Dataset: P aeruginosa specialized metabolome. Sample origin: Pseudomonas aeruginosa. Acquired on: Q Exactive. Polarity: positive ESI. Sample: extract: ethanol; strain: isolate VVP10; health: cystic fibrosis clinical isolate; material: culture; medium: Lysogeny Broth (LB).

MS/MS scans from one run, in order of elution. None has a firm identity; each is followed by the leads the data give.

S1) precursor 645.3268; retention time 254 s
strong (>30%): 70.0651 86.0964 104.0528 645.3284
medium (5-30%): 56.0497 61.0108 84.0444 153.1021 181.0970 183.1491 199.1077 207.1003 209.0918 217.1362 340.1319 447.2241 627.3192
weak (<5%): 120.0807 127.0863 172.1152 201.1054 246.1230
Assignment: Fragments with one fitting formula: 153.1021 C8H13N2O+, 127.0863 C6H11N2O+, 120.0807 C8H10N+, 86.0964 C5H12N+, 84.0444 C4H6NO+, 70.0651 C4H8N+, 56.0497 C3H6N+. No formula scored well. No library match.

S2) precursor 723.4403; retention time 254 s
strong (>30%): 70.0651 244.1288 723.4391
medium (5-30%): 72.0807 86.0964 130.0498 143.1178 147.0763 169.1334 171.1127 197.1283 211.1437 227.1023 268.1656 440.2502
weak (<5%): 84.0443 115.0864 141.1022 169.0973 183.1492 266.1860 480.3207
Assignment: Fragments with one fitting formula: 171.1127 C8H15N2O2+, 169.1334 C9H17N2O+, 147.0763 C5H11N2O3+, 143.1178 C7H15N2O+, 130.0498 C5H8NO3+, 86.0964 C5H12N+, 72.0807 C4H10N+, 70.0651 C4H8N+. No formula scored well. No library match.

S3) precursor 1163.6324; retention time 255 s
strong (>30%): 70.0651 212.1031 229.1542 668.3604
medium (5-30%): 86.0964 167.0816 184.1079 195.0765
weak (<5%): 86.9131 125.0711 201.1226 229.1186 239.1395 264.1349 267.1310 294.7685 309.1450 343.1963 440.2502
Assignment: Fragments with one fitting formula: 167.0816 C8H11N2O2+, 86.0964 C5H12N+, 70.0651 C4H8N+. No formula scored well. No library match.

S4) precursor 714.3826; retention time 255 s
strong (>30%): 70.0651 [C4H8N+] 155.0814 [C7H11N2O2+] 714.3815 [C35H52N7O9+ (precursor)]
medium (5-30%): 86.0963 [C5H12N+] 127.0865 [C6H11N2O+] 183.1491 [C10H19N2O+] 211.1437 [C11H19N2O2+] 217.1335 [C13H17N2O+] 240.1700 [C12H22N3O2+] 252.1341 [C12H18N3O3+] 337.2224
weak (<5%): 72.0808 120.0806 [C8H10N+] 245.1281 268.1659 316.1857 [C14H26N3O5+] 365.2180 470.2608 [C21H36N5O7+]
Assignment: Best ion formula, uncertain: C35H52N7O9+. Another ion of the same compound would help confirm this.

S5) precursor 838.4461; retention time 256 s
strong (>30%): 70.0651 [C4H8N+] 155.0814 [C7H11N2O2+] 838.4442 [C41H60N9O10+ (precursor)]
medium (5-30%): 120.0807 [C8H10N+] 127.0865 [C6H11N2O+] 183.1491 [C10H19N2O+] 217.1332 [C13H17N2O+] 230.1132 [C9H16N3O4+] 240.1702 [C12H22N3O2+] 252.1340 [C12H18N3O3+] 337.2226
weak (<5%): 138.1279 213.0873 245.1283 [C14H17N2O2+] 365.2178
Assignment: [M+H]+ of C41H59N9O10; a weak lead is CCC(C)C(NC(=O)C1CCCN1C(=O)CNC(=O)C1CCCN1C(=O)C(Cc1ccccc1)NC(=O)C1CCCN1)C(=O)N1CCCC1C(=O)NC(CC(N)=O)C(=O)O or something close to it. Likely class: Peptidomimetics.
Candidates for C41H59N9O10 [M+H]+, with the chance of each: CCC(C)C(NC(=O)C1CCCN1C(=O)CNC(=O)C1CCCN1C(=O)C(Cc1ccccc1)NC(=O)C1CCCN1)C(=O)N1CCCC1C(=O)NC(CC(N)=O)C(=O)O, p=42%; CC(C)CC(NC(=O)C1CCCN1C(=O)CNC(=O)C1CCCN1C(=O)C(Cc1ccccc1)NC(=O)C1CCCN1)C(=O)N1CCCC1C(=O)NC(CC(N)=O)C(=O)O (in silico), p=3%; none of these, p=55%

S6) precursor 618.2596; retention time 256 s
strong (>30%): 70.0651 [C4H8N+] 618.2520 [C29H40N5O8S+ (precursor)]
medium (5-30%): 56.0497 [C3H6N+] 84.0443 [C4H6NO+] 110.0712 [C5H8N3+] 116.0705 [C5H10NO2+] 120.0807 [C8H10N+] 167.0814 [C8H11N2O2+] 195.0762 [C9H11N2O3+] 217.1333 [C13H17N2O+] 259.0743 341.1812 [C15H25N4O5+] 360.1910 503.1953 [C24H31N4O6S+]
weak (<5%): 72.0807 139.0865 147.0763 178.0497 181.0966 244.1291 [C10H18N3O4+] 245.1274 [C14H17N2O2+] 475.2006
Assignment: Likely formula C29H39N5O8S ([M+H]+, ion C29H40N5O8S+).

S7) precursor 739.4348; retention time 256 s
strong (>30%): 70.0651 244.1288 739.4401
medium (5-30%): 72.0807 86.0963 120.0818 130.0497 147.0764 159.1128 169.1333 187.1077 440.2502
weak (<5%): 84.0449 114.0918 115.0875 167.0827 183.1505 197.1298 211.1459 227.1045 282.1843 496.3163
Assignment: Fragments with one fitting formula: 169.1333 C9H17N2O+, 159.1128 C7H15N2O2+, 147.0764 C5H11N2O3+, 130.0497 C5H8NO3+, 86.0963 C5H12N+, 72.0807 C4H10N+, 70.0651 C4H8N+. No formula scored well. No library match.

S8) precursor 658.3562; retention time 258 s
strong (>30%): 70.0651 [C4H8N+] 658.3550 [C32H48N7O8+ (precursor)]
medium (5-30%): 84.0442 [C4H6NO+] 86.0963 [C5H12N+] 120.0809 [C8H10N+] 127.0866 [C6H11N2O+] 130.0499 [C5H8NO3+] 147.0763 [C5H11N2O3+] 155.0814 [C7H11N2O2+] 183.1490 [C10H19N2O+] 211.1439 [C11H19N2O2+] 217.1337 [C13H17N2O+] 357.2124 [C16H29N4O5+]
weak (<5%): 72.0807 84.0805 256.1445 260.1597 [C11H22N3O4+] 284.1382
Assignment: Likely formula C32H47N7O8 ([M+H]+, ion C32H48N7O8+). Likely class: Polypeptides.

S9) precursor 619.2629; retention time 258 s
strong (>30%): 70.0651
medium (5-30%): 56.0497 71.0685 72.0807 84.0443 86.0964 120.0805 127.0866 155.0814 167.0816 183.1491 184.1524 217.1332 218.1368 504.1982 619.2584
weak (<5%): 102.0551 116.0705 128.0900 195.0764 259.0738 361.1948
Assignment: Best ion formula, uncertain: C29H40N5O8S+. The selected precursor is its M+1 isotope peak.

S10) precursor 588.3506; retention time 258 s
strong (>30%): 70.0651 [C4H8N+]
medium (5-30%): 86.0964 [C5H12N+] 95.0603 [C5H7N2+] 116.0705 [C5H10NO2+] 122.0711 [C6H8N3+] 183.1489 [C10H19N2O+] 199.1077 [C9H15N2O3+] 211.1437 [C11H19N2O2+] 217.1332 [C13H17N2O+] 227.1022 [C10H15N2O4+] 229.1182 [C10H17N2O4+] 235.1546 263.1497 344.1808 [C15H26N3O6+] 588.3508 [C29H46N7O6+ (precursor)]
weak (<5%): 72.0807 120.0806 [C8H10N+] 183.1131 326.2081 473.2845
Assignment: Likely formula C29H45N7O6 ([M+H]+, ion C29H46N7O6+).

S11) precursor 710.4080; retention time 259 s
strong (>30%): 70.0651 [C4H8N+] 72.0807 [C4H10N+] 86.0964 [C5H12N+] 710.4084 [C33H56N7O10+ (precursor)]
medium (5-30%): 55.0545 [C4H7+] 84.0442 [C4H6NO+] 127.0865 [C6H11N2O+] 155.0816 [C7H11N2O2+] 169.1334 [C9H17N2O+] 181.0972 [C9H13N2O2+] 197.1286 [C10H17N2O2+] 199.1071 [C9H15N2O3+] 209.0924 [C10H13N2O3+] 215.1389 [C10H19N2O3+] 280.1652 [C14H22N3O3+]
weak (<5%): 102.0549 185.1650 227.1027 272.1599 [C12H22N3O4+] 308.1609 692.3976
Assignment: [M+H]+ of C33H55N7O10; probably CC(C)CC(NC(=O)C(NC(=O)C1CCCN1C(=O)C(N)CCC(=O)O)C(C)C)C(=O)NCC(=O)N1CCCC1C(=O)NC(C(=O)O)C(C)C or a near isomer.
Candidates for C33H55N7O10 [M+H]+, with the chance of each: CC(C)CC(NC(=O)C(NC(=O)C1CCCN1C(=O)C(N)CCC(=O)O)C(C)C)C(=O)NCC(=O)N1CCCC1C(=O)NC(C(=O)O)C(C)C, p=74%; none of these, p=26%

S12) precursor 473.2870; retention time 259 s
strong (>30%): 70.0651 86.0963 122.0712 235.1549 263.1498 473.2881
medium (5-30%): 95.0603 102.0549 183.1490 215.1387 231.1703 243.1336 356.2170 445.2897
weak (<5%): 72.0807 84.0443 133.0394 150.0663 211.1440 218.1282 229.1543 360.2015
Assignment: Fragments with one fitting formula: 122.0712 C6H8N3+, 102.0549 C4H8NO2+, 95.0603 C5H7N2+, 86.0963 C5H12N+, 84.0443 C4H6NO+, 72.0807 C4H10N+, 70.0651 C4H8N+. Formula candidates: C24H37N6O4+, score 0.22. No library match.

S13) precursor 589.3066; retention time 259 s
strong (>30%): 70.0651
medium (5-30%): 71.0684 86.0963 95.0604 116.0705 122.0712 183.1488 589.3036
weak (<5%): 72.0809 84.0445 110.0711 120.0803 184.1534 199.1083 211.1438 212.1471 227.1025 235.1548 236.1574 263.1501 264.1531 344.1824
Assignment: Best ion formula, uncertain: C29H42N5O8+. The selected precursor is its M+1 isotope peak.

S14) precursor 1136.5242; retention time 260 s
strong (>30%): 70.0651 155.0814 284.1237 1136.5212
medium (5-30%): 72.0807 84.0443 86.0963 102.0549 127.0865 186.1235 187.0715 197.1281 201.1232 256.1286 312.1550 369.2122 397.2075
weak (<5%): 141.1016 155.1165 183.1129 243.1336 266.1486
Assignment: Fragments with one fitting formula: 155.0814 C7H11N2O2+, 127.0865 C6H11N2O+, 102.0549 C4H8NO2+, 86.0963 C5H12N+, 84.0443 C4H6NO+, 72.0807 C4H10N+, 70.0651 C4H8N+. No formula scored well. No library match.

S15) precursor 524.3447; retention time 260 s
strong (>30%): 70.0651 [C4H8N+] 169.1333 [C9H17N2O+] 524.3431 [C26H46N5O6+ (precursor)]
medium (5-30%): 72.0807 [C4H10N+] 86.0963 [C5H12N+] 116.0705 [C5H10NO2+] 185.1647 [C10H21N2O+] 197.1283 [C10H17N2O2+] 213.1595 [C11H21N2O2+] 312.1913 [C15H26N3O4+] 409.2799 [C21H37N4O4+]
weak (<5%): 211.1438 229.1537 310.2144 326.2068 [C16H28N3O4+]
Assignment: [M+H]+ of C26H45N5O6; a weak lead is CC(C)CC(NC(=O)C(N)C(C)C)C(=O)N1CCCC1C(=O)NC(C(=O)N1CCCC1C(=O)O)C(C)C or something close to it. Likely class: Polypeptides.
Candidates for C26H45N5O6 [M+H]+, with the chance of each: CC(C)CC(NC(=O)C(N)C(C)C)C(=O)N1CCCC1C(=O)NC(C(=O)N1CCCC1C(=O)O)C(C)C, p=61%; CCC(C)C(NC(=O)C(N)C(C)C)C(=O)N1CCCC1C(=O)NC(C(=O)N1CCCC1C(=O)O)C(C)C (in silico), p=3%; none of these, p=36%
